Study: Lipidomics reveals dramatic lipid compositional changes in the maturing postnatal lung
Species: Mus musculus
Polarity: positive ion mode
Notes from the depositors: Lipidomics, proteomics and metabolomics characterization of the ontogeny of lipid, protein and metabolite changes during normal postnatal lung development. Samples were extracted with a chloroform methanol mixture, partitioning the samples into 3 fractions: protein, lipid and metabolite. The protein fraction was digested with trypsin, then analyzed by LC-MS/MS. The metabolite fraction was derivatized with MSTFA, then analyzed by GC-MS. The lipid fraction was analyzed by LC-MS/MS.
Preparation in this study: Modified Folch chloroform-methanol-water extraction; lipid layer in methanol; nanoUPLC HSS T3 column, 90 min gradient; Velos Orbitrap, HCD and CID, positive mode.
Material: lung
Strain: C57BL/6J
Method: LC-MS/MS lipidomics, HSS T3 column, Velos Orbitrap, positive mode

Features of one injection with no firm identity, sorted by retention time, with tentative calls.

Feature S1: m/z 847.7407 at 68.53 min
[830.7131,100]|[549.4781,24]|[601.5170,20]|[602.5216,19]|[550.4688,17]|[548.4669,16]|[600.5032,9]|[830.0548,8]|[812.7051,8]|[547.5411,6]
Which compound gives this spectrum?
Ion formula probably C52H99N2O6+. This ion alone may not settle the call.

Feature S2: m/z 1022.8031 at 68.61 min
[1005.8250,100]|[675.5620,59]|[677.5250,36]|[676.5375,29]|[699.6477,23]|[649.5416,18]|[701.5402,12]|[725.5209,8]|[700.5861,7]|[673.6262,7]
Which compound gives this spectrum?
Ion formula C67H108NO6+; adduct and structure open. A better scan would help confirm this.

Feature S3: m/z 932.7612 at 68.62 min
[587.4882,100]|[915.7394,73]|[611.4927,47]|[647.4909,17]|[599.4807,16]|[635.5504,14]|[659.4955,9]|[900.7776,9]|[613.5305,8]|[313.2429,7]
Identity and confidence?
Ion formula probably C60H102NO6+. Class: Glycerolipids. (p = 0.86).
Peak assignments: 915.7394 = C60H99O6+ | 613.5305 = C44H69O+ | 599.4807 = C42H63O2+ | 587.4882 = C37H65NO4+•

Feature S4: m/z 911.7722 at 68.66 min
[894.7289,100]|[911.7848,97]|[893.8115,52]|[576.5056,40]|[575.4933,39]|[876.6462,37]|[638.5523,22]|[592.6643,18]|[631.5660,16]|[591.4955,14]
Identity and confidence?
Ion formula probably C57H103N2O6+. This ion alone may not settle the call.

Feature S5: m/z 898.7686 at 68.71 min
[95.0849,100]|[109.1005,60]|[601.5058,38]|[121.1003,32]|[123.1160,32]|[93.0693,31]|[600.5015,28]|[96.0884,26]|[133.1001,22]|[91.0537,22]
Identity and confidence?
Ion formula C57H102NO6+; adduct and structure open. Class: Glycerolipids. The selected precursor is its M+2 isotope peak. (p = 0.90)

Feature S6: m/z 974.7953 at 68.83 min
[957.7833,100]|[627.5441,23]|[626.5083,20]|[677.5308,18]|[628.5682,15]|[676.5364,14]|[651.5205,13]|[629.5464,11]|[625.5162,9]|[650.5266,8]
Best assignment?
Ion formula probably C59H108NO9+.

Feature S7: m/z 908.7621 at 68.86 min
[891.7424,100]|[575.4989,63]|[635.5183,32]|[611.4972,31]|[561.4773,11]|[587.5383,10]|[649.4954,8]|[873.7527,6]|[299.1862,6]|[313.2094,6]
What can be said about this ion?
Likely formula C58H98O6 ([M+NH4]+, ion C58H102NO6+). Class: Glycerolipids. (p = 0.83).
Peak assignments: 891.7424 = C58H99O6+ | 635.5183 = C39H71O6+ | 611.4972 = C40H67O4+ | 587.5383 = C39H71O3+ | 575.4989 = C37H67O4+

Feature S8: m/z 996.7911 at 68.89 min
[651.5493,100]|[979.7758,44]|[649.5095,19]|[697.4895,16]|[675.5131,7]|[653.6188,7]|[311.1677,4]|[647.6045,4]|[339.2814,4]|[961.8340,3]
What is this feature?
Ion formula probably C65H106NO6+.
Peak assignments: 653.6188 = C45H81O2+ | 651.5493 = C40H75O6+

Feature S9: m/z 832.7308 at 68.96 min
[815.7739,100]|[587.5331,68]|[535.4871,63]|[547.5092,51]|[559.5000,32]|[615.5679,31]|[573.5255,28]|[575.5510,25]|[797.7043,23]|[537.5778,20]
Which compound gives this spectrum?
Ion formula probably C52H98NO6+.

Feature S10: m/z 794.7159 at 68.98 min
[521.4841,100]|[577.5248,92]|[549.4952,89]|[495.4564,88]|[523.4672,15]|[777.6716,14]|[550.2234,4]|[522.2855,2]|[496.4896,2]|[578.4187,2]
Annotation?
Ion formula probably C49H96NO6+.

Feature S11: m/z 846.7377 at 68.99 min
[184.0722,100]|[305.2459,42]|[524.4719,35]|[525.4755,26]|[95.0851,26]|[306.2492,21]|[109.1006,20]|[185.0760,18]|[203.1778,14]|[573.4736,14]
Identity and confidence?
By mass alone: 109.1006 C8H13+, 95.0851 C7H11+.

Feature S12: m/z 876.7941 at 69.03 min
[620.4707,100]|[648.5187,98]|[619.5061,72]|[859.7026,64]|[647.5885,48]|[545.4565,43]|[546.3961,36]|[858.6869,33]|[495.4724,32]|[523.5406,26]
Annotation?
Ion formula probably C55H106NO6+.

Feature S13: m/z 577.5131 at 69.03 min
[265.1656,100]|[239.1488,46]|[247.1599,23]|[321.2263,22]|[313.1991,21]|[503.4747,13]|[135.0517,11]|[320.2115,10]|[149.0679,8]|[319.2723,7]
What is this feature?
Ion formula C37H69O4+; adduct and structure open. A better scan would help confirm this. Much of the strong signal is not assigned to this ion.

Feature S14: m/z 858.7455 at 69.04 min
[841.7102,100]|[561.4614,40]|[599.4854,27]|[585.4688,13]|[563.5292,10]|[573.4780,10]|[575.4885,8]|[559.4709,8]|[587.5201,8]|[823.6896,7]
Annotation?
Ion formula probably C54H100NO6+.

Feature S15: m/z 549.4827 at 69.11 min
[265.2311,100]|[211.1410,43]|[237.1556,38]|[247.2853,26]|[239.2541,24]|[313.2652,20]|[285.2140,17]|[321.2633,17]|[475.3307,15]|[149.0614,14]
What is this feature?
Ion formula C35H65O4+; adduct and structure open. A better scan would help confirm this. Much of the strong signal is not assigned to this ion.
